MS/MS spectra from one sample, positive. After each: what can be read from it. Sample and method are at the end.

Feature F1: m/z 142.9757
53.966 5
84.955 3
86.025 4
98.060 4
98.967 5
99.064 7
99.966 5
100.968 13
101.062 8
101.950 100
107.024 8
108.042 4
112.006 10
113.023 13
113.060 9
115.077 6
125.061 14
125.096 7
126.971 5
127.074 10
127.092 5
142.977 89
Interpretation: Unknown. It comes off at 11.8 min.

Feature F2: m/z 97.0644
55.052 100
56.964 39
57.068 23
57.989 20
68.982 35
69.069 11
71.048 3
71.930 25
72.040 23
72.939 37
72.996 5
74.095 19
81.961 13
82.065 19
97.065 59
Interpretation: Best ion formula, uncertain: C6H9O+. Much of the strong signal is not assigned to this ion. It comes off at 12.2 min.

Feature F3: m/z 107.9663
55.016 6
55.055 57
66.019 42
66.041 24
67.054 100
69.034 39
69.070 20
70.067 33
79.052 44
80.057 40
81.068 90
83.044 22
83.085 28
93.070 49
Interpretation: No annotation. It comes off at 12.9 min.

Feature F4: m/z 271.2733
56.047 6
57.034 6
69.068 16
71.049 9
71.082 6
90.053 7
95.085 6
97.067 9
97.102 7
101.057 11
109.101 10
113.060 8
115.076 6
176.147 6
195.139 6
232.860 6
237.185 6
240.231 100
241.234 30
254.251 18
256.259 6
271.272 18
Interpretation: Best ion formula, uncertain: C16H35N2O+. (p = 0.59). It comes off at 13.5 min.
Peak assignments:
- 57.034 C3H5O+
- 71.049 C4H7O+
- 95.085 C7H11+ (C9H24N2O lost)
- 97.102 C7H13+ (C9H22N2O lost)
- 109.101 C8H13+ (C8H22N2O lost)
- 240.231 C15H30NO+ (CH5N lost)
- 271.272 precursor

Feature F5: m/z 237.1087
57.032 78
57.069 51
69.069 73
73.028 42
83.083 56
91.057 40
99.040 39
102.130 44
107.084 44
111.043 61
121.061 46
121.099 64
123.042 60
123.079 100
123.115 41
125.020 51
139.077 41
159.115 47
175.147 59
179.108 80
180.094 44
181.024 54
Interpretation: Best ion formula, uncertain: C11H18NaO4+. It comes off at 11.8 min.

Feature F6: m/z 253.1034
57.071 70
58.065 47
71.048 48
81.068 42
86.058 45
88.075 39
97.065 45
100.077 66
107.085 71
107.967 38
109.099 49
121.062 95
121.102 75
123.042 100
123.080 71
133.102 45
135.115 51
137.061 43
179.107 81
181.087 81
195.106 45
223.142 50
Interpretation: Neutral losses: C5H8O4 to 121.062. Low-mass fragments fit 121.102 C9H13+, 107.085 C8H11+, 88.075 C4H10NO+, 58.065 C3H8N+, 57.071 C4H9+. It comes off at 13.2 min.

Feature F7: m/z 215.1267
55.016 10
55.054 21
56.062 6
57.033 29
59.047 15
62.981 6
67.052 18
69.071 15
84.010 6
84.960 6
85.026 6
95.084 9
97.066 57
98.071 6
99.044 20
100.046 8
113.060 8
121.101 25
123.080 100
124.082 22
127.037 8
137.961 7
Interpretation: Best ion formula, uncertain: C11H19O4+. The call may need more than this one scan. (p = 0.84). It comes off at 12.1 min.
Peak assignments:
- 55.054 C4H7+ (C7H12O4 lost)
- 57.033 C3H5O+ (C8H14O3 lost)
- 69.071 C5H9+ (C6H10O4 lost)
- 95.084 C7H11+ (C4H8O4 lost)
- 97.066 C6H9O+ (C5H10O3 lost)
- 99.044 C5H7O2+ (C6H12O2 lost)
- 113.060 C6H9O2+ (C5H10O2 lost)
- 121.101 C9H13+ (C2H6O4 lost)
- 123.080 C8H11O+ (C3H8O3 lost)

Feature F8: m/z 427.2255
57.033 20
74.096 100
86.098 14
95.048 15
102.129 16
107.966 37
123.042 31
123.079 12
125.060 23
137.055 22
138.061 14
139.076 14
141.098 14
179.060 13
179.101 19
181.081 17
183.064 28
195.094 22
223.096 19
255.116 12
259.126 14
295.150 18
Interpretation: Low-mass fragments fit 102.129 C6H16N+, 74.096 C4H12N+, 57.033 C3H5O+. It comes off at 12.8 min.

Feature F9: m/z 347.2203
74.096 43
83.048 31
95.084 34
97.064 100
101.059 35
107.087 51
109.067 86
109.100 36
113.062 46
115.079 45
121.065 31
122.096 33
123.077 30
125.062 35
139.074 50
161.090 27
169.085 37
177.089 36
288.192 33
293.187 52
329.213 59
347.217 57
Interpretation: Low-mass fragments fit 122.096 C8H12N+, 74.096 C4H12N+. It comes off at 13.1 min.

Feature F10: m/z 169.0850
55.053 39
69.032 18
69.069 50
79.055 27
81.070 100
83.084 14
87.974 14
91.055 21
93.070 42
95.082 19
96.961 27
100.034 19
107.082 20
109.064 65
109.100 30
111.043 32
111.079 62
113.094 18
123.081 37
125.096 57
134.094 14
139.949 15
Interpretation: Best ion formula, uncertain: C9H13O3+. The call may need more than this one scan. It comes off at 11.8 min.

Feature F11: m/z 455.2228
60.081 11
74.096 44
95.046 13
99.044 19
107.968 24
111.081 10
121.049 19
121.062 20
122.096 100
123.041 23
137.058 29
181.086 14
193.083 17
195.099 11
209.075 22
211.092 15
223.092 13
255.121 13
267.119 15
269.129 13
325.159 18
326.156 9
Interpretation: Low-mass fragments fit 122.096 C8H12N+, 74.096 C4H12N+, 60.081 C3H10N+. It comes off at 12.3 min.

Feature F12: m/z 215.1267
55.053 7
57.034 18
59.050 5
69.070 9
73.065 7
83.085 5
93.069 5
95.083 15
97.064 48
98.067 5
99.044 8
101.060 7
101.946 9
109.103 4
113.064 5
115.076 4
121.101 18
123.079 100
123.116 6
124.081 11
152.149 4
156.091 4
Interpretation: Ion C11H19O4+, likely [M+H]+ of C11H18O4; structure open. Much of the strong signal is not assigned to this ion. It comes off at 12.8 min.

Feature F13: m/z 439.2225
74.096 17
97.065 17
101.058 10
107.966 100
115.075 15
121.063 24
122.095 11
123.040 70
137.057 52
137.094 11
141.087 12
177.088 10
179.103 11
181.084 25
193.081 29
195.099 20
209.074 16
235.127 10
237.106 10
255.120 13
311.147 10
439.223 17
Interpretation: Low-mass fragments fit 74.096 C4H12N+. It comes off at 13.1 min.

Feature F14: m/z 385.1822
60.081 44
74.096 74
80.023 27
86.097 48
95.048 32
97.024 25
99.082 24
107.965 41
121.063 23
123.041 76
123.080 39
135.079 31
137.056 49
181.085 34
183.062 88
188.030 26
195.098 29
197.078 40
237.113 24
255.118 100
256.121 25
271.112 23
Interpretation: Low-mass fragments fit 99.082 C6H11O+, 86.097 C5H12N+, 74.096 C4H12N+, 60.081 C3H10N+. Commonly read as 86.097 (leucine or isoleucine immonium), though other structures fit. It comes off at 11.5 min.

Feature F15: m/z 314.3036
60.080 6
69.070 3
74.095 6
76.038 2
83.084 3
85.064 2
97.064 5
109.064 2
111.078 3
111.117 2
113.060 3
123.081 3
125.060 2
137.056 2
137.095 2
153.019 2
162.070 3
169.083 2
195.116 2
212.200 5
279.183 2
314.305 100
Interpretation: Low-mass fragments fit 111.117 C8H15+, 76.038 C2H6NO2+, 69.070 C5H9+, 60.080 C3H10N+. It comes off at 13.5 min.

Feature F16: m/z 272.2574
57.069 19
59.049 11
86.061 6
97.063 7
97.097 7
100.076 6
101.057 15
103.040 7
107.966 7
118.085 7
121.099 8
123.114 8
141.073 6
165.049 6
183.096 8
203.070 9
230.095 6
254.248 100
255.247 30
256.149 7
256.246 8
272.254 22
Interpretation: Ion C16H34NO2+, likely [M+H]+ of C16H33NO2; structure open. (p = 0.79). It comes off at 13.3 min.
Chance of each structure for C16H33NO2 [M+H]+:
- 3-dehydrohexadecasphinganine, CCCCCCCCCCCCCC(=O)C(N)CO 9%
- N-(3-hydroxytetradecan-2-yl)acetamide, CCCCCCCCCCCC(O)C(C)NC(C)=O 3%
- none of these 88%
Peak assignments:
- 57.069 C4H9+
- 59.049 C3H7O+
- 86.061 C4H8NO+ (C12H26O lost)
- 100.076 C5H10NO+ (C11H24O lost)
- 118.085 C5H12NO2+ (C11H22 lost)
- 254.248 C16H32NO+ (H2O lost)

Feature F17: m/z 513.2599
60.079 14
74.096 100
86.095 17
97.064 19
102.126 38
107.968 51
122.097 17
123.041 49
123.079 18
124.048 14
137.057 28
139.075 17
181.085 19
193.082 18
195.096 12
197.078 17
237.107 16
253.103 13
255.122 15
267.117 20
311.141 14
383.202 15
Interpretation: Low-mass fragments fit 122.097 C8H12N+, 74.096 C4H12N+. It comes off at 12.9 min.

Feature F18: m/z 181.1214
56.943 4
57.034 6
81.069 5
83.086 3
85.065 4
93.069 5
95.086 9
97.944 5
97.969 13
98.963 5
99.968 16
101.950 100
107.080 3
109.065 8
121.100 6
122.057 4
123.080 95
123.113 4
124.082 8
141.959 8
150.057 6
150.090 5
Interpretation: Best ion formula, uncertain: C11H17O2+. Much of the strong signal is not assigned to this ion. It comes off at 11.9 min.

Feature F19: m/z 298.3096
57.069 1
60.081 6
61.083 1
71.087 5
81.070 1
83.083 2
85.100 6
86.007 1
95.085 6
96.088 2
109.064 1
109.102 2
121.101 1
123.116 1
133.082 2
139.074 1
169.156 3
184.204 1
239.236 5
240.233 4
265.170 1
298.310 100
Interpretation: Ion C19H40NO+, likely [M+H]+ of C19H39NO; structure open. (p = 0.72). It comes off at 13.7 min.
Peak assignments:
- 57.069 C4H9+
- 60.081 C3H10N+
- 81.070 C6H9+
- 85.100 C6H13+
- 95.085 C7H11+
- 109.102 C8H13+ (C11H27NO lost)
- 121.101 C9H13+ (C10H27NO lost)
- 123.116 C9H15+ (C10H25NO lost)
- 239.236 C16H31O+ (C3H9N lost)
- 240.233 C15H30NO+ (C4H10 lost)
- 298.310 precursor

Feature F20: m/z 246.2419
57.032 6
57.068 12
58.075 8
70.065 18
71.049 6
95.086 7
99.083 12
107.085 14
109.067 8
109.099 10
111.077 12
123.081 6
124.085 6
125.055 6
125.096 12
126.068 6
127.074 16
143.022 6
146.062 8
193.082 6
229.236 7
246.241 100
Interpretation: Best ion formula, uncertain: C14H32NO2+. It comes off at 11.7 min.

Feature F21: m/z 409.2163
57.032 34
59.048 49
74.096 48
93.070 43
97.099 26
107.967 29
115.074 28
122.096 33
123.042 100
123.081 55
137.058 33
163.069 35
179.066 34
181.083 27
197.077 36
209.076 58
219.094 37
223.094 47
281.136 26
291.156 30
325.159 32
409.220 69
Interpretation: Low-mass fragments fit 123.081 C8H11O+, 93.070 C7H9+, 74.096 C4H12N+. It comes off at 13.2 min.

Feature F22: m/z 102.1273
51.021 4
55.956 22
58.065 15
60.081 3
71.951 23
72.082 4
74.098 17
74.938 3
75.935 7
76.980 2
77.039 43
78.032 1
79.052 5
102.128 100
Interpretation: Best ion formula, uncertain: C6H16N+. The call may need more than this one scan. It comes off at 12.3 min.

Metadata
Source given for the study: Homo sapiens
Instrument: 6545 Q-TOF LC/MS
Dataset: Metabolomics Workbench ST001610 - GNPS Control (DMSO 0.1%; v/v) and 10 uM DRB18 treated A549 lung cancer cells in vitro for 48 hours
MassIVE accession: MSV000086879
